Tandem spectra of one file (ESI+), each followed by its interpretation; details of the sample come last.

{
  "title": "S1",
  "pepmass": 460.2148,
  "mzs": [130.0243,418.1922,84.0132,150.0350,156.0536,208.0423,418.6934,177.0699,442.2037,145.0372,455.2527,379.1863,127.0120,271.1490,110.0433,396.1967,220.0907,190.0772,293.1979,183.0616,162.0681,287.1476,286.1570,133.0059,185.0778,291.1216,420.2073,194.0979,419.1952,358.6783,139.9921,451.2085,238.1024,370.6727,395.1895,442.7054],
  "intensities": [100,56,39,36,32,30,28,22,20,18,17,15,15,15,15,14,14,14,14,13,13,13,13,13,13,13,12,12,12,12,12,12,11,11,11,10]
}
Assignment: Precursor loses H2O to 442.2037, CH2O2 + H2O to 396.1967. Observed at 195 s.

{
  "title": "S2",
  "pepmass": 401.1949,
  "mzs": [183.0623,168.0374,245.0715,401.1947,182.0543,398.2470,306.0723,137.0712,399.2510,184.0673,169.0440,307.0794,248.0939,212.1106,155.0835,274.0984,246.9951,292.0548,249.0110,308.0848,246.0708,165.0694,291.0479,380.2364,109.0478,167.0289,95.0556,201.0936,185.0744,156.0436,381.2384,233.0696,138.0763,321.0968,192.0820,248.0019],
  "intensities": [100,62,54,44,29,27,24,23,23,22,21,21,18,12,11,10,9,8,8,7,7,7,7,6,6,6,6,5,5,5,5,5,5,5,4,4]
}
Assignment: Main product ions: 183.0623 C7H12NaO4+, 165.0694 C13H9+. Ion formula probably C21H30NaO6+. Some main peaks are unassigned, so the spectrum may be mixed. Observed at 199 s.

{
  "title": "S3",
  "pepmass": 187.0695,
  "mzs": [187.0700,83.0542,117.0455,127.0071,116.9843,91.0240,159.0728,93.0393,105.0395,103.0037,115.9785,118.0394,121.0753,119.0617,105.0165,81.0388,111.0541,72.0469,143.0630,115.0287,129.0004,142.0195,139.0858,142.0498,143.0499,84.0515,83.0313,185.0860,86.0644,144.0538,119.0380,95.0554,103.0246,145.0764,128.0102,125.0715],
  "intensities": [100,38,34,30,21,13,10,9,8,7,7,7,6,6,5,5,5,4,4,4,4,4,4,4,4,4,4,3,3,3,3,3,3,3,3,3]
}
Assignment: Small ions: 142.0498 C6H8NO3+, 121.0753 C7H9N2+, 118.0394 C6H4N3+. Observed at 199 s.

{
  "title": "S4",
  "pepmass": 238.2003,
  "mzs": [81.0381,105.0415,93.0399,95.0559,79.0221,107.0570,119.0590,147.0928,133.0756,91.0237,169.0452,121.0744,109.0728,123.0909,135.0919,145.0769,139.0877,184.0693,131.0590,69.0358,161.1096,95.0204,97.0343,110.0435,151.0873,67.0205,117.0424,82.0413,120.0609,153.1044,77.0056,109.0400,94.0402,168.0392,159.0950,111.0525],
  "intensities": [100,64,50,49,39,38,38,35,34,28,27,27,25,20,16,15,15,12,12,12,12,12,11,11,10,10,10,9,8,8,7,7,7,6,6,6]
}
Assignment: Small ions: 123.0909 C7H11N2+. Observed at 219 s.

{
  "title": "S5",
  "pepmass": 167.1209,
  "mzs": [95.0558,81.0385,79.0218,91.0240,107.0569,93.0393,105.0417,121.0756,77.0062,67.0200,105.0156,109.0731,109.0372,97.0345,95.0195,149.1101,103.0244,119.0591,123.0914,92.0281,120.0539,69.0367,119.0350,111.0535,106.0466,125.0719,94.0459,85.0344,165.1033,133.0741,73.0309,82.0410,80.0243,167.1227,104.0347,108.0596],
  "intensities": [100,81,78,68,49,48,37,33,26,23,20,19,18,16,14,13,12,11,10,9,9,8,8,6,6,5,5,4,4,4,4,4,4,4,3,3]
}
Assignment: Precursor loses H2O to 149.1101. Observed at 230 s.

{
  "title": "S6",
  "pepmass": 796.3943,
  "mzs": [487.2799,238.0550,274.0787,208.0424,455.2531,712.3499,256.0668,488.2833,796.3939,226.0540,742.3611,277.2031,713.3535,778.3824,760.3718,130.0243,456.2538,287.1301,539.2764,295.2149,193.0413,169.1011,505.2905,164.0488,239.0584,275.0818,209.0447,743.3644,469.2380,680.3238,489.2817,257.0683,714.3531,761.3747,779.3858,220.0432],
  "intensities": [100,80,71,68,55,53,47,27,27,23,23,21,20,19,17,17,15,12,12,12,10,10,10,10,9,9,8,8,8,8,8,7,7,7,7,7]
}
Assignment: Precursor loses H2O to 778.3824, 2 H2O to 760.3718, 3 H2O to 742.3611. Small ions: 169.1011 C13H13+. Observed at 233 s.

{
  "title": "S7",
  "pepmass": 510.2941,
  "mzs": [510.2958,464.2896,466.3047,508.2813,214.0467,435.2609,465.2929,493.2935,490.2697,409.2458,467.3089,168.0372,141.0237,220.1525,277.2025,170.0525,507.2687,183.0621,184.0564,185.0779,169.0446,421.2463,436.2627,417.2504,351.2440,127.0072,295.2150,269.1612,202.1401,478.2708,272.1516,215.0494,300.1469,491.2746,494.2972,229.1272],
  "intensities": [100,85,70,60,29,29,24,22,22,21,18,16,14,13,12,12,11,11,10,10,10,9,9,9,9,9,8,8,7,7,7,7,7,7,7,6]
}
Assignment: Precursor loses CO2 to 466.3047, C2H5NO2 to 435.2609. Observed at 234 s.

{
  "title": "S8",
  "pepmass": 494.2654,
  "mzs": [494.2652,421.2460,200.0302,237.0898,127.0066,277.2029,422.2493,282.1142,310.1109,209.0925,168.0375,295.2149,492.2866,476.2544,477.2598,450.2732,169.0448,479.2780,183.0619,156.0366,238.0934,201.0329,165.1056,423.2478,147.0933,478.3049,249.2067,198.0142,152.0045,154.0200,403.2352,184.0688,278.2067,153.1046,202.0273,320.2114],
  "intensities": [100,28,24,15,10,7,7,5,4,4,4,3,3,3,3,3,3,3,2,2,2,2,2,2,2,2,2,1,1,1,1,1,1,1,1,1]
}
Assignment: Precursor loses H2O to 476.2544, CO2 to 450.2732. Observed at 235 s.

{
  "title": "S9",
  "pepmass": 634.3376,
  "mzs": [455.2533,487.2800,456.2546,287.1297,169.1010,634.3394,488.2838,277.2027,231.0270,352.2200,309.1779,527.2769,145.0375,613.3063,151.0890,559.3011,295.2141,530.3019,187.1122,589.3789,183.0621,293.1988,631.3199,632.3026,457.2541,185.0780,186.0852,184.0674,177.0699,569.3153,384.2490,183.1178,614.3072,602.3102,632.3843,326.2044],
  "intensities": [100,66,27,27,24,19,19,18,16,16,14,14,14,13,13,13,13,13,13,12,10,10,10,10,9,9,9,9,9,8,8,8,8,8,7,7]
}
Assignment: Small ions: 169.1010 C13H13+. Observed at 238 s.

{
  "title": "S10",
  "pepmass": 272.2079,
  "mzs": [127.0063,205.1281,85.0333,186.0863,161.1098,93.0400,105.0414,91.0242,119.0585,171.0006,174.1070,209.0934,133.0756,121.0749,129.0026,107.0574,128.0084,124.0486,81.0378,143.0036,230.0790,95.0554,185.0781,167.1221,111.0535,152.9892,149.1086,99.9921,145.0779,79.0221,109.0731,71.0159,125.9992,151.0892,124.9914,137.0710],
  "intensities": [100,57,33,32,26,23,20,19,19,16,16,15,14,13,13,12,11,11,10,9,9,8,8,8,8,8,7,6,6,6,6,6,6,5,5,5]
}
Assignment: Unassigned. Observed at 244 s.

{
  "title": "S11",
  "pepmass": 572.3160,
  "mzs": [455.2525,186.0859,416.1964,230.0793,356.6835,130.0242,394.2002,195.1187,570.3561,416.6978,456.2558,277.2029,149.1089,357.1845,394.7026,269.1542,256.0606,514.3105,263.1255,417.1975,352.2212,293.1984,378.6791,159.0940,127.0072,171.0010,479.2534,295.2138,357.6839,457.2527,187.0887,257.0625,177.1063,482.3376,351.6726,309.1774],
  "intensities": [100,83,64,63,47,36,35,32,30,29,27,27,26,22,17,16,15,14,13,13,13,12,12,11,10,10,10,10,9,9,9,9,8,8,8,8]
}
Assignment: Unassigned. Observed at 246 s.

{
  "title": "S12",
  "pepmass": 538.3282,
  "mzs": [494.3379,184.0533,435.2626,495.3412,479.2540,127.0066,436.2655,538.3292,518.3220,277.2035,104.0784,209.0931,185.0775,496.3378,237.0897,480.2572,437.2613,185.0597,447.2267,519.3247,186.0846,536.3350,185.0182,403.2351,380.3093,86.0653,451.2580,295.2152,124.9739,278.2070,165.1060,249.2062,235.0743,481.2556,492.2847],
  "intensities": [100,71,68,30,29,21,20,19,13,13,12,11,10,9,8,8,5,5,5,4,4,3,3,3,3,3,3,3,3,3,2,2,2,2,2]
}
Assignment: Precursor loses HF to 518.3220, CO2 to 494.3379, C3H9N to 479.2540. Observed at 249 s.

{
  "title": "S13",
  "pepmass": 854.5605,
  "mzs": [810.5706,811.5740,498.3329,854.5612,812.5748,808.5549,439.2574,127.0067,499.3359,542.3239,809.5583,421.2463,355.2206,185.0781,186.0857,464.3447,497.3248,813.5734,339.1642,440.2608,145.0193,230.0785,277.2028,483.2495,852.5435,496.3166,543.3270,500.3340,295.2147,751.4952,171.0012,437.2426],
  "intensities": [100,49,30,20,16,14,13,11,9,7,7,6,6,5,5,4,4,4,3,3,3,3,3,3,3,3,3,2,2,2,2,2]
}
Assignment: Precursor loses CO2 to 810.5706, CH2O2 to 808.5549. Observed at 257 s.

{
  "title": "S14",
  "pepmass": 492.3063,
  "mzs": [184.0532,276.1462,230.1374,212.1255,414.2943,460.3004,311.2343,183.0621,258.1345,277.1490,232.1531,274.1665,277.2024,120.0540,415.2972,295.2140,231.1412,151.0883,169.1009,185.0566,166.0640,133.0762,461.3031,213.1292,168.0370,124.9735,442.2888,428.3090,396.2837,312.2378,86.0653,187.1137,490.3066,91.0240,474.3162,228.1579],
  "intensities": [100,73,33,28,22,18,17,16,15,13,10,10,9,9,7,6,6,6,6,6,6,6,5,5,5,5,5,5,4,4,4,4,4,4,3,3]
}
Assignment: Small ions: 169.1009 C13H13+, 133.0762 C8H9N2+. Observed at 267 s.

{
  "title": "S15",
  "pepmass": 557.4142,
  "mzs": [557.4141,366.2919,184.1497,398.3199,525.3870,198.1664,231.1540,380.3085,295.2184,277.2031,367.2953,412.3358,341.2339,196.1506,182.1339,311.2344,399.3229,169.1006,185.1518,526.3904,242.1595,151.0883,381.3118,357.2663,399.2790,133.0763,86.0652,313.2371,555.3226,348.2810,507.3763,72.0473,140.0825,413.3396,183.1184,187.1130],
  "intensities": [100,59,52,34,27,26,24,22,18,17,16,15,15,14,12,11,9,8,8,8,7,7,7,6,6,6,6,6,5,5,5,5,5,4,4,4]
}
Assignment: Precursor loses CH4O to 525.3870. Small ions: 169.1006 C13H13+, 133.0763 C8H9N2+. Observed at 268 s.

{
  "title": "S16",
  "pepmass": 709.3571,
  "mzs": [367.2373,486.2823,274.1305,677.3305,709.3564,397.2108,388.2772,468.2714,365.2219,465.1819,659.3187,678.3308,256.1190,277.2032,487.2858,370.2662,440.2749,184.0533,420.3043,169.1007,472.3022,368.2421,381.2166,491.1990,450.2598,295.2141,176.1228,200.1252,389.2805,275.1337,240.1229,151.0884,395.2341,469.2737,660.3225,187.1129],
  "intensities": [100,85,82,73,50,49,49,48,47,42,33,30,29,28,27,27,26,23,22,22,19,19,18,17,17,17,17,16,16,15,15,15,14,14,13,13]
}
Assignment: Precursor loses CH4O to 677.3305. Small ions: 169.1007 C13H13+. Observed at 272 s.

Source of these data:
Source: Alboleptonia adnatifolia
Mass spectrometer: impact HD
Run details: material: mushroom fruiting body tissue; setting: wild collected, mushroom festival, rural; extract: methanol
Study: Mount Pisgah Mushrooms 2019 Samples
